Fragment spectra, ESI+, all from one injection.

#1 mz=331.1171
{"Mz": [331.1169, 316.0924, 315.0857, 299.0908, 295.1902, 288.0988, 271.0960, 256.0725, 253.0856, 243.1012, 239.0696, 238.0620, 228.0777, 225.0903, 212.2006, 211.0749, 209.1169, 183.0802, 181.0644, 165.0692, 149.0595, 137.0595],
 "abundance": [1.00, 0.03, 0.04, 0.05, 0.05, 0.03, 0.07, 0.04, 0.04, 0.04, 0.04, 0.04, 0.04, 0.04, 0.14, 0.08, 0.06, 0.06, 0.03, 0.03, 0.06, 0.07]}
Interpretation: C18H19O6+; most likely C18H18O6 as [M+H]+. No structure assigned. This scan alone may not settle the call. RT 261 s.
Fragment ions: 331.1169 C18H19O6+ precursor; 315.0857 C17H15O6+; 299.0908 C17H15O5+; 288.0988 C16H16O5+•; 271.0960 C16H15O4+; 256.0725 C15H12O4+•; 253.0856 C16H13O3+; 243.1012 C15H15O3+; 239.0696 C15H11O3+; 238.0620 C15H10O3+•; 228.0777 C14H12O3+•; 225.0903 C15H13O2+; 211.0749 C14H11O2+; 183.0802 C13H11O+; 181.0644 C13H9O+; 165.0692 C13H9+; 149.0595 C9H9O2+; 137.0595 C8H9O2+

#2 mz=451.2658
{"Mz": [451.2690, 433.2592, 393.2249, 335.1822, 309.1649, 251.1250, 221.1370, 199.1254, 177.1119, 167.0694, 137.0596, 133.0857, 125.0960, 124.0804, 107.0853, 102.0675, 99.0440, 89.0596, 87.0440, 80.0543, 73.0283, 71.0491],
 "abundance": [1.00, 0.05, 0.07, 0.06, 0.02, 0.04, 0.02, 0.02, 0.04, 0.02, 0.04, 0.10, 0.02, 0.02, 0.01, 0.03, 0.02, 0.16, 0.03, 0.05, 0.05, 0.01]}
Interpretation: Formula candidates: C23H40NaO7+, score 0.16. Fragments with one fitting formula: 137.0596 C8H9O2+, 133.0857 C6H13O3+, 125.0960 C8H13O+, 107.0853 C8H11+, 99.0440 C5H7O2+, 89.0596 C4H9O2+, 87.0440 C4H7O2+, 73.0283 C3H5O2+, 71.0491 C4H7O+. Often a marker: 133.0857 (polyethylene glycol unit), 89.0596 (polyethylene glycol unit); isomers are possible. RT 263 s.

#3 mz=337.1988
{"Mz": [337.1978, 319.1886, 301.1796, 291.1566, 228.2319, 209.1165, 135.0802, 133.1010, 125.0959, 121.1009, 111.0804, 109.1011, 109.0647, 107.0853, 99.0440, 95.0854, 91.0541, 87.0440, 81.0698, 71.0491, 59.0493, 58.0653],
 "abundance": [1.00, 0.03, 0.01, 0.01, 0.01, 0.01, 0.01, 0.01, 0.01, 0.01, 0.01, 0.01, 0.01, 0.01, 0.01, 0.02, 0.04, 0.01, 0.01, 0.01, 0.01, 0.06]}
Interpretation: Mass differences fit H2O to 319.1886, C2H6O to 291.1566. Fragments with one fitting formula: 135.0802 C9H11O+, 133.1010 C10H13+, 125.0959 C8H13O+, 121.1009 C9H13+, 111.0804 C7H11O+, 109.1011 C8H13+, 109.0647 C7H9O+, 107.0853 C8H11+, 99.0440 C5H7O2+, 95.0854 C7H11+, 91.0541 C7H7+, 87.0440 C4H7O2+, 81.0698 C6H9+, 71.0491 C4H7O+, 59.0493 C3H7O+, 58.0653 C3H8N+. Often a marker: 91.0541 (benzyl or tropylium); isomers are possible. RT 264 s.

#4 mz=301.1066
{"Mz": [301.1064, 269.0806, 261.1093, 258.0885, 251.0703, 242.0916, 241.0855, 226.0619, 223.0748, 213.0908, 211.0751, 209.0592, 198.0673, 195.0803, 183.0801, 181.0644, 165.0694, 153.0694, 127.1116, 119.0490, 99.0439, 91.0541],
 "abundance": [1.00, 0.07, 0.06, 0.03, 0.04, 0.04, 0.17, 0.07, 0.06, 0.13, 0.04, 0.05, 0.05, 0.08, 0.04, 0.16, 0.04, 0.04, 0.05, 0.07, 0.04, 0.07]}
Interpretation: Tentatively COc1cc(C=Cc2cc(C=O)c(O)c(OC)c2)ccc1O or a related isomer (C17H16O5, [M+H]+). RT 264 s.
Fragment ions: 301.1064 C17H17O5+ precursor; 269.0806 C16H13O4+; 258.0885 C15H14O4+•; 251.0703 C16H11O3+; 241.0855 C15H13O3+; 226.0619 C14H10O3+•; 223.0748 C15H11O2+; 213.0908 C14H13O2+; 211.0751 C14H11O2+; 209.0592 C14H9O2+; 198.0673 C13H10O2+•; 195.0803 C14H11O+; 183.0801 C13H11O+; 181.0644 C13H9O+; 165.0694 C13H9+; 153.0694 C12H9+; 119.0490 C8H7O+; 99.0439 C5H7O2+; 91.0541 C7H7+
Candidates for C17H16O5 [M+H]+, with the chance of each: COc1cc(C=Cc2cc(C=O)c(O)c(OC)c2)ccc1O: 14%; something else: 86%

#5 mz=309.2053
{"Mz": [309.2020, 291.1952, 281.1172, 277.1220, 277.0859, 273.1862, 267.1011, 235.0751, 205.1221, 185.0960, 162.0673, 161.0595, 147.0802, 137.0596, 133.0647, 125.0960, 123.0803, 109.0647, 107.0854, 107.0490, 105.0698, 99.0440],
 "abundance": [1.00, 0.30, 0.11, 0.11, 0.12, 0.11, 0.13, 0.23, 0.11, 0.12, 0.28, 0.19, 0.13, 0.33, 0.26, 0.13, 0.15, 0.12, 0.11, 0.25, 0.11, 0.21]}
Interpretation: Formula candidates: C18H29O4+, score 0.89. Assuming C18H29O4+: main product ions: 291.1952 C18H27O3+, 205.1221 C13H17O2+, 161.0595 C10H9O2+, 147.0802 C10H11O+, 137.0596 C8H9O2+, 133.0647 C9H9O+, 125.0960 C8H13O+, 123.0803 C8H11O+, 109.0647 C7H9O+, 107.0854 C8H11+, 107.0490 C7H7O+, 105.0698 C8H9+, 99.0440 C5H7O2+. Mass differences fit H2O to 291.1952. RT 266 s.

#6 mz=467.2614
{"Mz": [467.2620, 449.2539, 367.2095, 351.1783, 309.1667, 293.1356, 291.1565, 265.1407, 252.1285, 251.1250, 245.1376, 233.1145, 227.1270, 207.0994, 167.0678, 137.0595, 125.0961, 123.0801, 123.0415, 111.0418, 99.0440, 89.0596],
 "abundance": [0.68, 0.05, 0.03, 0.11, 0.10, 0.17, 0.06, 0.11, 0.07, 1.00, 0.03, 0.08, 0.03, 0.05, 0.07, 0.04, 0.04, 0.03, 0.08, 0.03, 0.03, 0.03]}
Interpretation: C23H40NaO8+; most likely C23H40O8 as [M+Na]+. No structure assigned. This scan alone may not settle the call. RT 267 s.
Fragment ions: 467.2620 C23H40NaO8+ precursor; 351.1783 C17H28NaO6+; 309.1667 C15H26NaO5+; 293.1356 C14H22NaO5+; 291.1565 C15H24NaO4+; 265.1407 C13H22NaO4+; 251.1250 C12H20NaO4+; 233.1145 C12H18NaO3+; 207.0994 C10H16NaO3+; 167.0678 C7H12NaO3+; 137.0595 C8H9O2+; 125.0961 C8H13O+; 123.0415 C5H8NaO2+

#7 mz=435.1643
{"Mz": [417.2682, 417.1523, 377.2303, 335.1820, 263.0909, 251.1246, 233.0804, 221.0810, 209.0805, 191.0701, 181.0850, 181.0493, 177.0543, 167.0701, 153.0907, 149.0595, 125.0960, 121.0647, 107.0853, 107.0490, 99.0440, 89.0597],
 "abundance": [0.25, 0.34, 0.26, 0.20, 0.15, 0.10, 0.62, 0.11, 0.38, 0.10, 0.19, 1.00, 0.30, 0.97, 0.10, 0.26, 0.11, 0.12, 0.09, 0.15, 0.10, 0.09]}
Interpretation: C22H27O9+; most likely C22H26O9 as [M+H]+. No structure assigned. This scan alone may not settle the call. RT 268 s.
Fragment ions: 263.0909 C14H15O5+; 233.0804 C13H13O4+; 221.0810 C12H13O4+; 209.0805 C11H13O4+; 191.0701 C11H11O3+; 181.0850 C10H13O3+; 181.0493 C9H9O4+; 177.0543 C10H9O3+; 167.0701 C9H11O3+; 153.0907 C9H13O2+; 149.0595 C9H9O2+; 125.0960 C8H13O+; 121.0647 C8H9O+; 107.0853 C8H11+; 107.0490 C7H7O+; 99.0440 C5H7O2+; 89.0597 C4H9O2+
Candidates for C22H26O9 [M+H]+, with the chance of each: Ciwujiatone, COc1cc(C(=O)C2COC(c3cc(OC)c(O)c(OC)c3)C2CO)cc(OC)c1O: 44%; something else: 56%

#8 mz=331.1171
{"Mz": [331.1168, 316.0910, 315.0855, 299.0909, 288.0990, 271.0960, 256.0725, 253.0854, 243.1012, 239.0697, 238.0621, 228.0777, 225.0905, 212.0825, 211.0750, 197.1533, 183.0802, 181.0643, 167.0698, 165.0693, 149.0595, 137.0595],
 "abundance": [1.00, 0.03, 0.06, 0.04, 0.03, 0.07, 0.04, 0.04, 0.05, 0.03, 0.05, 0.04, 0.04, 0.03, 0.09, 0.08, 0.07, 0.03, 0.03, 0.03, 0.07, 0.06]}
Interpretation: C18H19O6+; most likely C18H18O6 as [M+H]+. No structure assigned. RT 271 s.
Fragment ions: 331.1168 C18H19O6+ precursor; 315.0855 C17H15O6+; 299.0909 C17H15O5+; 288.0990 C16H16O5+•; 271.0960 C16H15O4+; 256.0725 C15H12O4+•; 253.0854 C16H13O3+; 243.1012 C15H15O3+; 239.0697 C15H11O3+; 238.0621 C15H10O3+•; 228.0777 C14H12O3+•; 225.0905 C15H13O2+; 212.0825 C14H12O2+•; 211.0750 C14H11O2+; 183.0802 C13H11O+; 181.0643 C13H9O+; 167.0698 C9H11O3+; 165.0693 C13H9+; 149.0595 C9H9O2+; 137.0595 C8H9O2+

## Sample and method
Source given for the study: built environment
Instrument: Q Exactive
Material: cloth surface swab
Setting: research building
Extract: 50% ethanol
Method: C18 positive ESI Q Exactive Plus
Surface location: freezer_room_floor
Data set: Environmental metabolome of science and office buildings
